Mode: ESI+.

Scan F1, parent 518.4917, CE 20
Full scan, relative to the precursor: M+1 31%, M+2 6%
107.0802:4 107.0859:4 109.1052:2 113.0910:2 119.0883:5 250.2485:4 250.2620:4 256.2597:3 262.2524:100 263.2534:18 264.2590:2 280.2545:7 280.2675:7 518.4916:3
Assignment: Ion formula probably C34H64NO2+. This scan alone may not settle the call. Confidence 0.85. It comes off at 4.4 min.

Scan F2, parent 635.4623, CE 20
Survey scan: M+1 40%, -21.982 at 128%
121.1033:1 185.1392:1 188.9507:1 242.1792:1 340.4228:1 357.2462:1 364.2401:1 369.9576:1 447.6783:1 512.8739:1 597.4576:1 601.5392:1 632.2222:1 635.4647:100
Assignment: Ion formula C39H64NaO5+; adduct and structure open. This ion alone may not settle the call. It comes off at 4.5 min.

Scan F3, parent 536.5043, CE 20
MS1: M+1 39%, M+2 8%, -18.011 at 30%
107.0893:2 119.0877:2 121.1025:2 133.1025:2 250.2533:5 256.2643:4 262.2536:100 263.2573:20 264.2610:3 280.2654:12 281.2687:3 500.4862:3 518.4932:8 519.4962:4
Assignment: Fragment formulas: 518.4932 C34H64NO2+, 280.2654 C18H34NO+, 262.2536 C18H32N+, 256.2643 C16H34NO+, 250.2533 C17H32N+. A weak lead: Cer 34:2;O2, C34H65NO3, [M+H]+. Confidence 0.54. It comes off at 4.4 min.

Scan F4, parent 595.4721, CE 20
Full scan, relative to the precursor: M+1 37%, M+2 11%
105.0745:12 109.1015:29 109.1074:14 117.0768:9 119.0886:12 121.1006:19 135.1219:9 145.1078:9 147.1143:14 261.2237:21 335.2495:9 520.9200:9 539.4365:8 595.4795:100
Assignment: Low-mass fragments fit 109.1015 C8H13+. No confident formula. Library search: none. It comes off at 4.5 min.

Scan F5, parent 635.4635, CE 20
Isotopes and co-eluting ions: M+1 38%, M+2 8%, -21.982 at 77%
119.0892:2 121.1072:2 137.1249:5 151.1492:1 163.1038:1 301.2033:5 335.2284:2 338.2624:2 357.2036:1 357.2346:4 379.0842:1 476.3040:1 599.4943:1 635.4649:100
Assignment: Ion formula C39H64NaO5+; adduct and structure open. This ion alone may not settle the call. It comes off at 4.5 min.

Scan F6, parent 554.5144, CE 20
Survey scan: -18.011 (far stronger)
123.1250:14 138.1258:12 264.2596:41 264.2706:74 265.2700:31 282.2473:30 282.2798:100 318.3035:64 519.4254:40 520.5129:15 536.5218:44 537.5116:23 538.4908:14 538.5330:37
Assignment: Assigned ions: 318.3035 C18H40NO3+, 282.2798 C18H36NO+, 264.2706 C18H34N+. Ion formula probably C34H68NO4+. It comes off at 4.4 min.

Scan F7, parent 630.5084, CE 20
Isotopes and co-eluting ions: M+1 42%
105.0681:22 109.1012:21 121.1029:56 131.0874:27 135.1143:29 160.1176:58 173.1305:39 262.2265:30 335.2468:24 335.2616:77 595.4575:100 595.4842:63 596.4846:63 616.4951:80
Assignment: Fragments: 616.4951 C38H66NO5+, 109.1012 C8H13+. Ion formula probably C39H68NO5+. It comes off at 4.6 min.

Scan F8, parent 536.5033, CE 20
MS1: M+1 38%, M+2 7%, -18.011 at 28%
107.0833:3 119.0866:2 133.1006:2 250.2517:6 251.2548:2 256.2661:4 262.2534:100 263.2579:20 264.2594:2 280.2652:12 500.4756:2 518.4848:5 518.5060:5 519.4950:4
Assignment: Fragment formulas: 280.2652 C18H34NO+, 262.2534 C18H32N+. A weak lead: Cer 34:2;O2, C34H65NO3, [M+H]+. Confidence 0.53. It comes off at 4.5 min.

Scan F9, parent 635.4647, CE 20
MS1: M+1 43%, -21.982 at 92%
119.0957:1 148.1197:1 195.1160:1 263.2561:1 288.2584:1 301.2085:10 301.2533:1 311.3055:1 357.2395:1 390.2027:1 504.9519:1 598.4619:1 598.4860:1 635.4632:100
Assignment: Ion formula C39H64NaO5+; adduct and structure open. This ion alone may not settle the call. It comes off at 4.5 min.

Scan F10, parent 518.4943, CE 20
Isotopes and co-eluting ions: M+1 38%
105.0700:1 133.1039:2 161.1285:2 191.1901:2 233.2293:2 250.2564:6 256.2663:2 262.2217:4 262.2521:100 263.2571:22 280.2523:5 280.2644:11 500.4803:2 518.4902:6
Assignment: Ion formula probably C34H64NO2+. This scan alone may not settle the call. Confidence 0.85. It comes off at 4.4 min.

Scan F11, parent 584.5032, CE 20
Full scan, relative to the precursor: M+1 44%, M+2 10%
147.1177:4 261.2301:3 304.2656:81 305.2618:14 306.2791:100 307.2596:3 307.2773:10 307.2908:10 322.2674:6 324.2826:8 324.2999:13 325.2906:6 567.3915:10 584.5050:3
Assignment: Fragment formulas: 325.2906 C24H37+, 306.2791 C20H36NO+, 304.2656 C20H34NO+. C38H66NO3+; most likely C38H65NO3 as [M+H]+. No structure assigned. Likely class: Fatty Acyls. Confidence 0.80. It comes off at 4.5 min.
Ranked candidates for C38H65NO3 [M+H]+: CCC=CCC=CCC=CCCCCCCCC(=O)NCCOC(=O)CCCCCCCC=CCC=CCCCCC (in silico), p=0.11; something else, p=0.89

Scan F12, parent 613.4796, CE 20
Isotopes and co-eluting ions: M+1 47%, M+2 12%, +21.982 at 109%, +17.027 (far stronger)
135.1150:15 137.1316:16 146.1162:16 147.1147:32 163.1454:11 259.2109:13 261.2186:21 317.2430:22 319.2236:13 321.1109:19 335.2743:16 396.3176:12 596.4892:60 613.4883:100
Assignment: Ion formula C39H65O5+; adduct and structure open. This ion alone may not settle the call. Much of the strong signal is not assigned to this ion. It comes off at 4.6 min.

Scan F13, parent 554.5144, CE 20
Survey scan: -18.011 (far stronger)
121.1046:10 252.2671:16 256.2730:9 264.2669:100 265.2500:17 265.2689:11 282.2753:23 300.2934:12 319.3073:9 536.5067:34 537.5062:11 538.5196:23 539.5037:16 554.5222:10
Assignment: Precursor loses H2O to 536.5067. Main product ions: 536.5067 C34H66NO3+, 265.2500 C18H33O+, 264.2669 C18H34N+, 252.2671 C17H34N+. Likely the lipid Cer 34:1;O3 (C34H67NO4, [M+H]+). Confidence 0.75. It comes off at 4.4 min.

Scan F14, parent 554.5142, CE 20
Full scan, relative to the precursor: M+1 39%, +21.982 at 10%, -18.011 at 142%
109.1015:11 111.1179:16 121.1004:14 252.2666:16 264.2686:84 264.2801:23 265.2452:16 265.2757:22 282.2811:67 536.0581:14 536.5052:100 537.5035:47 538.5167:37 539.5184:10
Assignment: Precursor loses H2O to 536.5052. Assigned ions: 536.5052 C34H66NO3+, 282.2811 C18H36NO+, 264.2686 C18H34N+, 252.2666 C17H34N+, 121.1004 C9H13+, 111.1179 C8H15+. A weak lead: Cer 34:1;O3, C34H67NO4, [M+H]+. Confidence 0.58. It comes off at 4.4 min.

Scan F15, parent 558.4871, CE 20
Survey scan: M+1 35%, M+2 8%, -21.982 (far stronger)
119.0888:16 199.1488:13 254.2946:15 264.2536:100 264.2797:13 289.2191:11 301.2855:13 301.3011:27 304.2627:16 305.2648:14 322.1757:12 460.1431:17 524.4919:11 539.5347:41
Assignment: Ion formula C34H65NNaO3+; adduct and structure open. This ion alone may not settle the call. It comes off at 4.4 min.

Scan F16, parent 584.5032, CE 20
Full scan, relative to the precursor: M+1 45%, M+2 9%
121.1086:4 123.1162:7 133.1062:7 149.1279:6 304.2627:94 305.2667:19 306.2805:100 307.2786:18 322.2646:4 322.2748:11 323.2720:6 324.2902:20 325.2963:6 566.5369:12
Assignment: Peaks explained: 324.2902 C20H38NO2+, 306.2805 C20H36NO+, 304.2627 C20H34NO+. C38H66NO3+; most likely C38H65NO3 as [M+H]+. No structure assigned. Confidence 0.81. It comes off at 4.5 min.
Ranked candidates for C38H65NO3 [M+H]+: CCC=CCC=CCC=CCCCCCCCC(=O)NCCOC(=O)CCCCCCCC=CCC=CCCCCC (in silico), p=0.11; something else, p=0.89

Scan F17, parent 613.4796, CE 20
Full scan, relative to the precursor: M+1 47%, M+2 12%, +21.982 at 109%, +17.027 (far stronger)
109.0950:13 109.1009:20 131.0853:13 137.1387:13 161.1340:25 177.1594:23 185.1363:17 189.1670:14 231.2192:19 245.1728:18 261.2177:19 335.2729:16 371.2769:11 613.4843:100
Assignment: Ion formula C39H65O5+; adduct and structure open. This ion alone may not settle the call. It comes off at 4.5 min.

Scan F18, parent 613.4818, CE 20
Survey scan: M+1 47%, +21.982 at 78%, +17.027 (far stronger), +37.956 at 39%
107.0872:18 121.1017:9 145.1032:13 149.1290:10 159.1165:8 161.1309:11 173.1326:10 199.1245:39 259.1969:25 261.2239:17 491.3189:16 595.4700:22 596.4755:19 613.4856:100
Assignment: Precursor loses H2O to 595.4700. Ion formula C39H65O5+; adduct and structure open. This ion alone may not settle the call. It comes off at 4.5 min.

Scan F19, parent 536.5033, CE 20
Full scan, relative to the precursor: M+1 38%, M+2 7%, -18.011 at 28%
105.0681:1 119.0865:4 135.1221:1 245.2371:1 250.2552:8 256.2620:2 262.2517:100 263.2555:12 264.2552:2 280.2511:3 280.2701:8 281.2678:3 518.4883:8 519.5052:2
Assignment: A weak lead: Cer 34:2;O2, C34H65NO3, [M+H]+. Confidence 0.54. It comes off at 4.5 min.

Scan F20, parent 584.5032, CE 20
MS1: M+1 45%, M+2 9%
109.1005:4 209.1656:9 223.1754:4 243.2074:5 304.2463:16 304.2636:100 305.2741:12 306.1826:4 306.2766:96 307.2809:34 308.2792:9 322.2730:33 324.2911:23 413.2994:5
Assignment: Fragments: 324.2911 C20H38NO2+, 322.2730 C20H36NO2+, 306.2766 C20H36NO+, 304.2636 C20H34NO+. C38H66NO3+; most likely C38H65NO3 as [M+H]+. No structure assigned. Confidence 0.80. It comes off at 4.5 min.
Ranked candidates for C38H65NO3 [M+H]+: CCC=CCC=CCC=CCCCCCCCC(=O)NCCOC(=O)CCCCCCCC=CCC=CCCCCC (in silico), p=0.11; something else, p=0.89

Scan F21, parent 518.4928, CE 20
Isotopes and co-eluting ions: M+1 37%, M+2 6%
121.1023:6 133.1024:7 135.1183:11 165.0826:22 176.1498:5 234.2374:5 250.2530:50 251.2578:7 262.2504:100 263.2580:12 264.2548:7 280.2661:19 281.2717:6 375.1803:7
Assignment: Fragment formulas: 280.2661 C18H34NO+, 262.2504 C18H32N+, 250.2530 C17H32N+, 135.1183 C10H15+. Ion formula probably C34H64NO2+. Confidence 0.87. It comes off at 4.5 min.

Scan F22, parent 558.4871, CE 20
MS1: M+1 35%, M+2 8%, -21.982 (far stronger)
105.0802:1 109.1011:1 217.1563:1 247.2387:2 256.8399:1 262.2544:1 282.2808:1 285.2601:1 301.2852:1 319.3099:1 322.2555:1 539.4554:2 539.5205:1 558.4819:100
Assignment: Ion formula C34H65NNaO3+; adduct and structure open. This ion alone may not settle the call. It comes off at 4.4 min.

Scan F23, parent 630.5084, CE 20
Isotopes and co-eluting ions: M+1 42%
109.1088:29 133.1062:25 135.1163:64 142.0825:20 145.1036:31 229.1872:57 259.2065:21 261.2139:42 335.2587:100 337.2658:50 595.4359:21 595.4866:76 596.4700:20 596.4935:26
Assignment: Main product ions: 596.4700 C38H62NO4+, 335.2587 C21H35O3+, 259.2065 C18H27O+, 135.1163 C10H15+. Ion formula probably C39H68NO5+. Much of the strong signal is not assigned to this ion. It comes off at 4.6 min.

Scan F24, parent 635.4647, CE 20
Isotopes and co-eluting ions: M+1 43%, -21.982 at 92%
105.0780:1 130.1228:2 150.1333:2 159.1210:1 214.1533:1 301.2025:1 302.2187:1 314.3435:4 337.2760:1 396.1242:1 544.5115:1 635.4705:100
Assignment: Ion formula C39H64NaO5+; adduct and structure open. This ion alone may not settle the call. It comes off at 4.6 min.

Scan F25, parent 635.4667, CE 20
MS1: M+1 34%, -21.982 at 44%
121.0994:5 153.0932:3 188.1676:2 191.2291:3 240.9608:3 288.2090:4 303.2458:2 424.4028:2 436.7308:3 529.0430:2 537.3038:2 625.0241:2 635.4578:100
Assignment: Ion formula C39H64NaO5+; adduct and structure open. This ion alone may not settle the call. It comes off at 4.6 min.

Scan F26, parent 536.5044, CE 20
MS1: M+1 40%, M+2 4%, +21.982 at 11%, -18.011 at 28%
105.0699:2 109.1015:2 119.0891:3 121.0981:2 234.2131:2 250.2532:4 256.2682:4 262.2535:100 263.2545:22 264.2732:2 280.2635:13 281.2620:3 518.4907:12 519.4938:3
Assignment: Fragments: 518.4907 C34H64NO2+, 280.2635 C18H34NO+, 262.2535 C18H32N+. A weak lead: Cer 34:2;O2, C34H65NO3, [M+H]+. Confidence 0.53. It comes off at 4.4 min.

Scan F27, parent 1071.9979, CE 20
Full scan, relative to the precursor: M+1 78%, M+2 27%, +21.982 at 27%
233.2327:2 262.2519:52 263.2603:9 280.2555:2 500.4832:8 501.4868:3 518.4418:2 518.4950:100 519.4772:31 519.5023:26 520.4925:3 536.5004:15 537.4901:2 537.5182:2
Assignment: Ion formula probably C68H131N2O6+. This ion alone may not settle the call. Confidence 0.80. It comes off at 4.5 min.

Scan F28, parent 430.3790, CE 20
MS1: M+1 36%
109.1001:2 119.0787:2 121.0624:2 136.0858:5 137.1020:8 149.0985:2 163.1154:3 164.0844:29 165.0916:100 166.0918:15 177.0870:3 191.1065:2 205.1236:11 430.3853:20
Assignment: Candidate ion formulas, none certain: C25H53NO2P+, score 0.09. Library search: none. It comes off at 4.5 min.

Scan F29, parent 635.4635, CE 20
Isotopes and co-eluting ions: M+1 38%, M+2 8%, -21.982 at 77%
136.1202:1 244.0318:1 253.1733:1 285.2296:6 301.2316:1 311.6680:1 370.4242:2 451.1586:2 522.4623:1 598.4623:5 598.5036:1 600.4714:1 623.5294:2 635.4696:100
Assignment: Ion formula C39H64NaO5+; adduct and structure open. This ion alone may not settle the call. It comes off at 4.5 min.

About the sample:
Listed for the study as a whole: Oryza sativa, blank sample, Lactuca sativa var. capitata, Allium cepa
Mass spectrometer: Waters Xevo G2 Q-Tof
Sample: tissue: fruit storage parenchyma(fruit flesh); organism: Cucurbita pepo var. melopepo
Title: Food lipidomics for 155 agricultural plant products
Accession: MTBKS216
